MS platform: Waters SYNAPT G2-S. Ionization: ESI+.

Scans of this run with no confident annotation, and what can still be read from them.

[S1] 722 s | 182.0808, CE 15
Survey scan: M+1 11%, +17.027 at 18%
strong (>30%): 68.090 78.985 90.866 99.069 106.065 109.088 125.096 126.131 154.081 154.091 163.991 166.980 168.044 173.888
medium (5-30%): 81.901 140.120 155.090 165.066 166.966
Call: Ion formula probably C9H12NO3+. A better scan would help confirm this. Some main peaks are unassigned, so the spectrum may be mixed.

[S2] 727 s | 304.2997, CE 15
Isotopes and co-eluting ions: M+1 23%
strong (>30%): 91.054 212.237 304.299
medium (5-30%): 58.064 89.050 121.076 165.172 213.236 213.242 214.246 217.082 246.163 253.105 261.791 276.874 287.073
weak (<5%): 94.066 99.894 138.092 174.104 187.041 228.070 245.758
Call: Tentatively Benzododecinium, CCCCCCCCCCCC[N+](C)(C)Cc1ccccc1 or a related isomer (C21H38N, [M]+). Class: Benzene and substituted derivatives.
Peaks: 58.064: C3H8N+ | 91.054: C7H7+ | 94.066: C6H8N+ | 212.237: C14H30N+ | 304.299: precursor
Structure candidates for C21H38N [M]+, most likely first: Benzododecinium, CCCCCCCCCCCC[N+](C)(C)Cc1ccccc1, p=62% | something else, p=38%

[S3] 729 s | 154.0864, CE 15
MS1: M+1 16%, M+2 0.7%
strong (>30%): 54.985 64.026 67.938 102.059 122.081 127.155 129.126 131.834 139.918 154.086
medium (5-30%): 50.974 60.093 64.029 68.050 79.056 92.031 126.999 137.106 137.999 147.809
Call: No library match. No confident formula. Mass differences fit C2H5NO2 to 79.056. By mass alone: 79.056 C6H7+, 68.050 C4H6N+.

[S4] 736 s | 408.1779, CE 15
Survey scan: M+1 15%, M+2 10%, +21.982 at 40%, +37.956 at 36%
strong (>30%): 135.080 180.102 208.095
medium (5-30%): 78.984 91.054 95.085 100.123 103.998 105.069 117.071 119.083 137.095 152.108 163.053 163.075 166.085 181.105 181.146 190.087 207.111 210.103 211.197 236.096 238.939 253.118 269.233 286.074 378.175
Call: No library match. Candidate ion formulas, none certain: C17H31NO8P+, score 0.23. By mass alone: 152.108 C9H14NO+.

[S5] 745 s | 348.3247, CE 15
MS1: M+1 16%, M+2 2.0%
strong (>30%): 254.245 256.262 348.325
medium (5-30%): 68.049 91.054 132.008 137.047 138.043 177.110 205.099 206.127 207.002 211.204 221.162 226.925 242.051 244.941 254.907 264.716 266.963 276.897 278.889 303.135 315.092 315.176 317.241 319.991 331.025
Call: Ion formula probably C23H42NO+. This spectrum alone may not be enough to confirm it. Some main peaks are unassigned, so the spectrum may be mixed.

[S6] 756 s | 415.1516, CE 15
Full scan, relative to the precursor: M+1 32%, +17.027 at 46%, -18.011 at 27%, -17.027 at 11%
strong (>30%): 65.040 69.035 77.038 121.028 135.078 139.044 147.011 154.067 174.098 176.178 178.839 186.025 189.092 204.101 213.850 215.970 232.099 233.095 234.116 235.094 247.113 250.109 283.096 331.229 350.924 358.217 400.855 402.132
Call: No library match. Candidate ion formulas, none certain: C18H27N2O7S+, score 0.15. By mass alone: 65.040 C5H5+.

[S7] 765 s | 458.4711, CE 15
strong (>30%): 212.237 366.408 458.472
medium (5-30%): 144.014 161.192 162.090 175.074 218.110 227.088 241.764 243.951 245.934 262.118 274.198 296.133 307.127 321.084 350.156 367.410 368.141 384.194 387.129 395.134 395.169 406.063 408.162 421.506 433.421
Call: Likely formula C32H60N ([M]+, ion C32H60N+). Some main peaks are unassigned, so the spectrum may be mixed.

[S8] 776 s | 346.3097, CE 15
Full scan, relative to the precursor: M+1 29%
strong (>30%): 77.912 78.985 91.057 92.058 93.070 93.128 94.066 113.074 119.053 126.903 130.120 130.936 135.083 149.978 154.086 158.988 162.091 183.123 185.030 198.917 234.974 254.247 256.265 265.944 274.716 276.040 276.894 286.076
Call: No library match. No confident formula. By mass alone: 94.066 C6H8N+, 93.070 C7H9+.

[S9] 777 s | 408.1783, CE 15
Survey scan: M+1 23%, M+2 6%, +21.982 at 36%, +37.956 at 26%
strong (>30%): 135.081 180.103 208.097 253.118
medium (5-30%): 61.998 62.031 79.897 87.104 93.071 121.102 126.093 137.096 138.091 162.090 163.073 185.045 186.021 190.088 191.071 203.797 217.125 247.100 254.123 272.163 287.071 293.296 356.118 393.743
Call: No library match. No confident formula. By mass alone: 126.093 C7H12NO+, 121.102 C9H13+, 93.071 C7H9+.

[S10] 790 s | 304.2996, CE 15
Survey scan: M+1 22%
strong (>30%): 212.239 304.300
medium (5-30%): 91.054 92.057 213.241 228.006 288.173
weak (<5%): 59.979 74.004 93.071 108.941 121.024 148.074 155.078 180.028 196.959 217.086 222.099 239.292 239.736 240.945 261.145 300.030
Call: Tentatively Benzododecinium, CCCCCCCCCCCC[N+](C)(C)Cc1ccccc1 or a related isomer (C21H38N, [M]+). Class: Benzene and substituted derivatives.
Peaks: 91.054: C7H7+ | 93.071: C7H9+ | 212.239: C14H30N+ | 304.300: precursor
Structure candidates for C21H38N [M]+, most likely first: Benzododecinium, CCCCCCCCCCCC[N+](C)(C)Cc1ccccc1, p=62% | benzyl-butyl-methyl-nonylazanium, CCCCCCCCC[N+](C)(CCCC)Cc1ccccc1, p=4% | something else, p=34%

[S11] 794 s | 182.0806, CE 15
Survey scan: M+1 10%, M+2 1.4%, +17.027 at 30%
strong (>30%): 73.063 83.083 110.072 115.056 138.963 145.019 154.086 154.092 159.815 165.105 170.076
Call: Ion formula probably C9H12NO3+. A better scan would help confirm this. Some main peaks are unassigned, so the spectrum may be mixed.

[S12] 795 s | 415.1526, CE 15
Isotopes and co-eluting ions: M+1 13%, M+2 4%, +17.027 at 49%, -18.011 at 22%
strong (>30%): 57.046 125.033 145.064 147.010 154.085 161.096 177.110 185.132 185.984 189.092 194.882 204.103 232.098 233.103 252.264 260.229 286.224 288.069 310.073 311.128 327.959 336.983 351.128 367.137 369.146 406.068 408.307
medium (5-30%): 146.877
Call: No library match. No confident formula. Mass differences fit CH2O2 to 369.146. By mass alone: 57.046 C2H5N2+.

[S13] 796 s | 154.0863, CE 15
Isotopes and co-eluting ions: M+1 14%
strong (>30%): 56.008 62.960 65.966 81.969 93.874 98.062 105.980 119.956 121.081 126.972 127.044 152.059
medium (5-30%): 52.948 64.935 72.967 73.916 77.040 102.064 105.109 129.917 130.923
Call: Ion formula probably C8H12NO2+. May be an in-source fragment. Some main peaks are unassigned, so the spectrum may be mixed.

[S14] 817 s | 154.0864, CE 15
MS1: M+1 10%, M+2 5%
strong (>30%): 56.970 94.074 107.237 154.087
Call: Ion formula probably C8H12NO2+. A better scan would help confirm this. Some main peaks are unassigned, so the spectrum may be mixed.

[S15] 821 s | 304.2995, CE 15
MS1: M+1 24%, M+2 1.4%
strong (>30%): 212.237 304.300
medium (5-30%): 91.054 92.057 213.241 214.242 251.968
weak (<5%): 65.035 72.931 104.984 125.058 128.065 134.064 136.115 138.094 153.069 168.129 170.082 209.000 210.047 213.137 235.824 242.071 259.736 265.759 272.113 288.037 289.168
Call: Tentatively Benzododecinium, CCCCCCCCCCCC[N+](C)(C)Cc1ccccc1 or a related isomer (C21H38N, [M]+). Class: Benzene and substituted derivatives.
Peaks: 91.054: C7H7+ | 212.237: C14H30N+ | 304.300: precursor
Structure candidates for C21H38N [M]+, most likely first: Benzododecinium, CCCCCCCCCCCC[N+](C)(C)Cc1ccccc1, p=62% | something else, p=38%
